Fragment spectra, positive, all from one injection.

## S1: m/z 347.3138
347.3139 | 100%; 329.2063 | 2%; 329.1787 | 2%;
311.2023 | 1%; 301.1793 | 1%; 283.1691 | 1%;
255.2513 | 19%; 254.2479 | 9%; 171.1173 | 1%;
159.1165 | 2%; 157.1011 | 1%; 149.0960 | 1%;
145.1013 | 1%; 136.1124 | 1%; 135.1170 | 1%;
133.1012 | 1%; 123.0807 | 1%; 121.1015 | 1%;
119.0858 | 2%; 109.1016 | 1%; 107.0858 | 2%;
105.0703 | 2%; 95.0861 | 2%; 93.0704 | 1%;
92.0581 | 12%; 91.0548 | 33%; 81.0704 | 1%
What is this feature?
C23H40NO+; most likely C23H40NO as [M]+. No structure assigned. Likely class: Benzene and substituted derivatives. The selected precursor is its M+1 isotope peak. RT 9.0 min.

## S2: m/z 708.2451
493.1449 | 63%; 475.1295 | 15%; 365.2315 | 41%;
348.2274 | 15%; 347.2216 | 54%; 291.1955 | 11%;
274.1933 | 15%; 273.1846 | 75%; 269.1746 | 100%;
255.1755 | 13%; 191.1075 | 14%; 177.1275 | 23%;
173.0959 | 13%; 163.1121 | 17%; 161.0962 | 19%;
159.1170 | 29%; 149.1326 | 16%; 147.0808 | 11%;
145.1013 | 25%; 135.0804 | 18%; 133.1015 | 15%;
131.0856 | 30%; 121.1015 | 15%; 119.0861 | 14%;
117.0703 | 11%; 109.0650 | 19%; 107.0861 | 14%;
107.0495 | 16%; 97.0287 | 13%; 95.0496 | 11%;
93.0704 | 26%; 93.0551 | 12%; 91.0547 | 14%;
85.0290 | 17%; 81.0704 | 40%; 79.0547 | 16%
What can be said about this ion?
By mass alone: 163.1121 C11H15O+, 159.1170 C12H15+, 149.1326 C11H17+, 145.1013 C11H13+, 133.1015 C10H13+, 131.0856 C10H11+, 121.1015 C9H13+, 119.0861 C9H11+, 117.0703 C9H9+, 109.0650 C7H9O+, 107.0861 C8H11+, 107.0495 C7H7O+, 97.0287 C5H5O2+, 95.0496 C6H7O+, 93.0704 C7H9+, 93.0551 C3H9O3+, 91.0547 C7H7+, 85.0290 C4H5O2+, 81.0704 C6H9+, 79.0547 C6H7+. Formula: undetermined. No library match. RT 6.9 min.

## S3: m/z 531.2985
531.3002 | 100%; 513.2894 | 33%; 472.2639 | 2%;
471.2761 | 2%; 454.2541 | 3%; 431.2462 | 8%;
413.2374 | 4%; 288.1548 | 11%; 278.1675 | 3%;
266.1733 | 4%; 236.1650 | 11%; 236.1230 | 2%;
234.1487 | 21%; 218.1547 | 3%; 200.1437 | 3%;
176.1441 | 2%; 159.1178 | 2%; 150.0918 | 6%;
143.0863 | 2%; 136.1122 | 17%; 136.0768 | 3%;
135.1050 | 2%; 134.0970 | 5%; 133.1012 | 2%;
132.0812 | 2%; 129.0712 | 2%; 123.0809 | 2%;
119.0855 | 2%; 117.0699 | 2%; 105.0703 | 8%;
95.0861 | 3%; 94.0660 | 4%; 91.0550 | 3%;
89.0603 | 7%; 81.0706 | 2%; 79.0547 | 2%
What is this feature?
Losses from the precursor: H2O to 513.2894. By mass alone: 159.1178 C12H15+, 150.0918 C9H12NO+, 143.0863 C11H11+, 136.1122 C9H14N+, 134.0970 C9H12N+, 133.1012 C10H13+, 132.0812 C9H10N+, 123.0809 C8H11O+, 119.0855 C9H11+, 117.0699 C9H9+, 105.0703 C8H9+, 95.0861 C7H11+, 94.0660 C6H8N+, 91.0550 C7H7+, 89.0603 C4H9O2+, 81.0706 C6H9+, 79.0547 C6H7+. Formula: undetermined. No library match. RT 7.4 min.

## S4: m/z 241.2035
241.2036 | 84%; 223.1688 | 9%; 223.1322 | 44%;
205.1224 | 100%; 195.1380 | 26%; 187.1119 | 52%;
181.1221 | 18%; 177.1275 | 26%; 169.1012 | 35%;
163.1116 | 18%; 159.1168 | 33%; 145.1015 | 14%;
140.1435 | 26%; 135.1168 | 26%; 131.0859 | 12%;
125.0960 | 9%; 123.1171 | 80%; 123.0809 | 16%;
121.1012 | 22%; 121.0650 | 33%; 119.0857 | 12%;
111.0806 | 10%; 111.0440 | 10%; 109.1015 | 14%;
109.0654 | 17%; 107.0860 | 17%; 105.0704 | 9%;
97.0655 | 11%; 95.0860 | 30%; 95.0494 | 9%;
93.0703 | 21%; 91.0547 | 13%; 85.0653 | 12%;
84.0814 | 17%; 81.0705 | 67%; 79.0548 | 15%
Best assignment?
By mass alone: 140.1435 C9H18N+, 84.0814 C5H10N+. Formula: undetermined. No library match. RT 6.9 min.

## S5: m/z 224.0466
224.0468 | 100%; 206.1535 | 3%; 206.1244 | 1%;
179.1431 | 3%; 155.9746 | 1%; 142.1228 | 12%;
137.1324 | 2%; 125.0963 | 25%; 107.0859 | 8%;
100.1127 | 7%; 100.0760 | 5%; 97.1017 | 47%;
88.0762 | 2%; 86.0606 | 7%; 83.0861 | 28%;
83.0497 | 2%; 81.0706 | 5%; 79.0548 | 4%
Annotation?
Tentative composition C8H17BrNO+. The selected precursor is its M+2 isotope peak. RT 7.1 min.

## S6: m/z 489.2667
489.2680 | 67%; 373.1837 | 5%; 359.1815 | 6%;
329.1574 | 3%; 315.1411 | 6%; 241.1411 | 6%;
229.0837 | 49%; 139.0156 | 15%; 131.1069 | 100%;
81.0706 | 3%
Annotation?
Tentative composition C22H42NaO10+. This scan alone may not settle the call. RT 8.5 min.
Peaks: 131.1069 C7H15O2+ | 241.1411 C11H22NaO4+ | 373.1837 C16H30NaO8+ | 489.2680 C22H42NaO10+ (precursor)

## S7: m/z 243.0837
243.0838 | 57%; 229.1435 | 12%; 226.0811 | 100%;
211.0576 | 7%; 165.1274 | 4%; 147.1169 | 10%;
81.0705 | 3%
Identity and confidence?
Tentative formulas, best first: C15H15OS+ 0.86. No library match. RT 9.0 min.

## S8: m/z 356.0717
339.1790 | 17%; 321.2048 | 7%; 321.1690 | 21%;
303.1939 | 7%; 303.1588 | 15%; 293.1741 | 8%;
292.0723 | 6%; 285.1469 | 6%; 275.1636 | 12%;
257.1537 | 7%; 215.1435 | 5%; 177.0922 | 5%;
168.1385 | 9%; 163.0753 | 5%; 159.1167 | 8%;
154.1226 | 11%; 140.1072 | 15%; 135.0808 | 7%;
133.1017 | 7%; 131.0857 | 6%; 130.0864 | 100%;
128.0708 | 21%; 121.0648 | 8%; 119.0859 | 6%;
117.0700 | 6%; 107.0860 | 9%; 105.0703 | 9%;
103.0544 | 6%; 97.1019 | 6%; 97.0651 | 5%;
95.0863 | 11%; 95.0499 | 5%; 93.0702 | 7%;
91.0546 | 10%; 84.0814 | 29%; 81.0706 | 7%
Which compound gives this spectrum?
By mass alone: 140.1072 C8H14NO+, 135.0808 C9H11O+, 133.1017 C10H13+, 131.0857 C10H11+, 130.0864 C6H12NO2+, 128.0708 C6H10NO2+, 121.0648 C8H9O+, 119.0859 C9H11+, 117.0700 C9H9+, 107.0860 C8H11+, 105.0703 C8H9+, 103.0544 C8H7+, 97.1019 C7H13+, 97.0651 C6H9O+, 95.0863 C7H11+, 95.0499 C6H7O+, 93.0702 C7H9+, 91.0546 C7H7+, 84.0814 C5H10N+, 81.0706 C6H9+. Tentative formulas, best first: C16H19ClNO4S+ 0.16. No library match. RT 7.1 min.

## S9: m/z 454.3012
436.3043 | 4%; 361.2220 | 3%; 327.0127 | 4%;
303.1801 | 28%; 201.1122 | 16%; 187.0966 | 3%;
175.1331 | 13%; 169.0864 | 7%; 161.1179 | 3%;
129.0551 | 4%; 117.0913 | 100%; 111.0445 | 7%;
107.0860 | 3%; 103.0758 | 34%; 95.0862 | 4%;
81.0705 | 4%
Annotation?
C21H44NO9+; most likely C21H40O9 as [M+NH4]+. No structure assigned. This scan alone may not settle the call. RT 9.0 min.
Peaks: 95.0862 C7H11+ | 103.0758 C5H11O2+ | 111.0445 C6H7O2+ | 117.0913 C6H13O2+ | 169.0864 C9H13O3+ | 175.1331 C9H19O3+ | 201.1122 C10H17O4+

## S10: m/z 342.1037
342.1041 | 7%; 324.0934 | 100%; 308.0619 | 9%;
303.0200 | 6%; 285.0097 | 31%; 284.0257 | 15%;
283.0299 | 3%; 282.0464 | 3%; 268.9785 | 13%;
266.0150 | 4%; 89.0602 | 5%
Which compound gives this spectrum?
Losses from the precursor: H2O to 324.0934. By mass alone: 89.0602 C4H9O2+. Formula: undetermined. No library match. RT 7.9 min.

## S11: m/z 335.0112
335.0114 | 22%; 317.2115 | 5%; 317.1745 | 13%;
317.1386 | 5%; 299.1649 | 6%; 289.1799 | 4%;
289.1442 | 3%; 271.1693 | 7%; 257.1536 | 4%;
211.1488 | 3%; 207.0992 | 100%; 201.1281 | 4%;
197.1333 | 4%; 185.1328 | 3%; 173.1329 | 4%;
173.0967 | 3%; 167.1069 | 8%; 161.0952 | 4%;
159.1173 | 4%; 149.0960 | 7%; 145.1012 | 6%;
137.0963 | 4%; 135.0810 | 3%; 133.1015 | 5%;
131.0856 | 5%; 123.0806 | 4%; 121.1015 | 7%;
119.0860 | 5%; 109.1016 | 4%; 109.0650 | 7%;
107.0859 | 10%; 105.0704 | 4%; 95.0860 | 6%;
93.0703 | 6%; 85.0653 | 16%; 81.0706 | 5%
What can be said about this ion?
By mass alone: 121.1015 C9H13+, 109.0650 C7H9O+, 107.0859 C8H11+, 95.0860 C7H11+, 93.0703 C7H9+, 85.0653 C5H9O+. Formula: undetermined. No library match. RT 7.0 min.

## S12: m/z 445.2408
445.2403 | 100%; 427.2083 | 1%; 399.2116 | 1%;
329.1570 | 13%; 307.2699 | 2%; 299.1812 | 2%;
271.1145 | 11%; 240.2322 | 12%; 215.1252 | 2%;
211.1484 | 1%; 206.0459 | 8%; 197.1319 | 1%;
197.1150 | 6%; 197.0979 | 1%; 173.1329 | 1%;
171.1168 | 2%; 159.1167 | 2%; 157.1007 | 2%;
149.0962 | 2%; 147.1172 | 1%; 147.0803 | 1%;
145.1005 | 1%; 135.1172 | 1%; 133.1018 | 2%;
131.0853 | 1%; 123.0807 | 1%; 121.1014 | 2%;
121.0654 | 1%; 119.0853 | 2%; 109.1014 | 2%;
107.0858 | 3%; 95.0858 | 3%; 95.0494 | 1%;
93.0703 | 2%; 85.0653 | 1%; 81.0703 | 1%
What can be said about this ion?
Tentative composition C20H38NaO9+. RT 8.4 min.
Peaks: 81.0703 C6H9+ | 85.0653 C5H9O+ | 93.0703 C7H9+ | 95.0494 C6H7O+ | 95.0858 C7H11+ | 107.0858 C8H11+ | 109.1014 C8H13+ | 119.0853 C9H11+ | 121.0654 C8H9O+ | 121.1014 C9H13+ | 123.0807 C8H11O+ | 131.0853 C10H11+ | 133.1018 C10H13+ | 135.1172 C10H15+ | 147.0803 C10H11O+ | 147.1172 C11H15+ | 149.0962 C10H13O+ | 159.1167 C12H15+ | 171.1168 C13H15+ | 173.1329 C13H17+ | 197.1150 C9H18NaO3+ | 211.1484 C16H19+ | 215.1252 C9H20NaO4+ | 329.1570 C14H26NaO7+ | 445.2403 C20H38NaO9+ (precursor)

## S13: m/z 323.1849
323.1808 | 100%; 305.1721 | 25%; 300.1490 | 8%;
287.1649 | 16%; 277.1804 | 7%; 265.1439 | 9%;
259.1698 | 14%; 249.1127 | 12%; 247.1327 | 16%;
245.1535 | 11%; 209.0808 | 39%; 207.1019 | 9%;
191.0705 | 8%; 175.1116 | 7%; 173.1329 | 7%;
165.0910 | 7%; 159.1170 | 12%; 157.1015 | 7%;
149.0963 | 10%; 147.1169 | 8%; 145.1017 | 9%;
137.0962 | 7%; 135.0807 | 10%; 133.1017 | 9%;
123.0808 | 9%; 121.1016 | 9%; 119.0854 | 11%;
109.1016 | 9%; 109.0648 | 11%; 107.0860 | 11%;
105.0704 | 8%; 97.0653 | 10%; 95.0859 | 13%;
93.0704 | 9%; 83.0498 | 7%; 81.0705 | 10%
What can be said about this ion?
Losses from the precursor: 2 H2O to 287.1649, CH2O2 to 277.1804, CH2O2 + H2O to 259.1698. By mass alone: 173.1329 C13H17+, 159.1170 C12H15+, 157.1015 C12H13+, 149.0963 C10H13O+, 147.1169 C11H15+, 145.1017 C11H13+, 137.0962 C9H13O+, 135.0807 C9H11O+, 133.1017 C10H13+, 123.0808 C8H11O+, 121.1016 C9H13+, 119.0854 C9H11+, 109.1016 C8H13+, 109.0648 C7H9O+, 107.0860 C8H11+, 105.0704 C8H9+, 97.0653 C6H9O+, 95.0859 C7H11+, 93.0704 C7H9+, 83.0498 C5H7O+, 81.0705 C6H9+. Formula: undetermined. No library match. RT 7.3 min.

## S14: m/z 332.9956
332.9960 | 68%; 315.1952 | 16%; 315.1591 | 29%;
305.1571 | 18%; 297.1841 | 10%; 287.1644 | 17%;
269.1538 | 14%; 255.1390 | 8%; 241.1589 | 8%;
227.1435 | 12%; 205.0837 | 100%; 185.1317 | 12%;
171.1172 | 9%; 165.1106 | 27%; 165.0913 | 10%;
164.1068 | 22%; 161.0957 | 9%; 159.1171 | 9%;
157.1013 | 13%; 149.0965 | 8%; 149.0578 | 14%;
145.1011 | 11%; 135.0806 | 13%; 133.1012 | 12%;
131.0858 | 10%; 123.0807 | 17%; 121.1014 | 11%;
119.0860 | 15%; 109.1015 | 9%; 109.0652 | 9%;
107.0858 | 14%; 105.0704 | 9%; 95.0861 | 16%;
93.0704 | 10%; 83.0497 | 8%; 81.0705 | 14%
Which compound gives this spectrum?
By mass alone: 131.0858 C10H11+, 123.0807 C8H11O+, 121.1014 C9H13+, 119.0860 C9H11+, 109.1015 C8H13+, 109.0652 C7H9O+, 107.0858 C8H11+, 105.0704 C8H9+, 95.0861 C7H11+, 93.0704 C7H9+, 83.0497 C5H7O+, 81.0705 C6H9+. Formula: undetermined. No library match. RT 7.1 min.

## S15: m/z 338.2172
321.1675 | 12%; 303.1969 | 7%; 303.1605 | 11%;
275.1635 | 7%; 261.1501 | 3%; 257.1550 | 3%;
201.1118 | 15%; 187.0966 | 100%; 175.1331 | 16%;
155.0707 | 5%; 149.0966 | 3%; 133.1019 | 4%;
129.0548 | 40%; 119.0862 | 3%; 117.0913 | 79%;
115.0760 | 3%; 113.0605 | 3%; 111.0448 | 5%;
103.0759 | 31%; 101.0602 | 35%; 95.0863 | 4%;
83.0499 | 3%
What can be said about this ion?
C15H32NO7+; most likely C15H28O7 as [M+NH4]+. No structure assigned. RT 7.6 min.
Peaks: 101.0602 C5H9O2+ | 103.0759 C5H11O2+ | 111.0448 C6H7O2+ | 117.0913 C6H13O2+ | 129.0548 C6H9O3+ | 133.1019 C10H13+ | 155.0707 C8H11O3+ | 175.1331 C9H19O3+

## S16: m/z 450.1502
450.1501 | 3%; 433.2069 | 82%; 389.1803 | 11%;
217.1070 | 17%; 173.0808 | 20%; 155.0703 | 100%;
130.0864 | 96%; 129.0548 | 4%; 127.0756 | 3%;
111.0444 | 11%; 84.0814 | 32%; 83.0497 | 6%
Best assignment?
By mass alone: 130.0864 C6H12NO2+, 111.0444 C6H7O2+, 84.0814 C5H10N+, 83.0497 C5H7O+. Formula: undetermined. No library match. RT 7.5 min.

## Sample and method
Source given for the study: environmental samples
Instrument: Q Exactive
Preparation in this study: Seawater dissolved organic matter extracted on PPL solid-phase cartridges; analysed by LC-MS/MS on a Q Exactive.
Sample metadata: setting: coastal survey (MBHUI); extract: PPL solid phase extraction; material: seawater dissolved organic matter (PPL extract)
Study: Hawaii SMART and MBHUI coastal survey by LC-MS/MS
Keywords: DOM, Hawaii, Non-targeted LC-MS/MS
